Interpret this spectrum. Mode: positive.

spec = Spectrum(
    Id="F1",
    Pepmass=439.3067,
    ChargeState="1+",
    ms2=[(84.0814, 45, "C5H10N+"), (86.0968, 10, "C5H12N+"), (91.0548, 46, "C7H7+"), (110.0717, 20, "C5H8N3+"), (112.0761, 21, "C6H10NO+"), (120.0812, 50, "C8H10N+"), (122.9180, 8), (152.1303, 10), (166.1467, 13), (175.0867, 62, "C10H11N2O+"), (179.1543, 17, "C11H19N2+"), (181.1699, 152, "C11H21N2+"), (186.1279, 20, "C13H16N+"), (193.1694, 53), (203.0814, 7, "C11H11N2O2+"), (211.1749, 8), (221.2014, 12, "C14H25N2+"), (229.0874, 8), (231.1494, 30, "C14H19N2O+"), (235.2168, 102, "C15H27N2+"), (259.1444, 49, "C15H19N2O2+ loss of C11H20N2"), (303.3264, 20), (421.2608, 14), (439.3073, 999, "C26H39N4O2+ (precursor)")]
)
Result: Ion formula probably C26H39N4O2+. Estimated probability 0.61. Retention time: 169 s.

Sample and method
Organism: Staphylococcus
MS platform: Q Exactive HF
Preparation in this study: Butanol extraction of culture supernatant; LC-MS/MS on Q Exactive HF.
Sample: medium: BM
Title: Staphylococcus epidermidis antimicrobial peptides and heterologous BGC knockout
MassIVE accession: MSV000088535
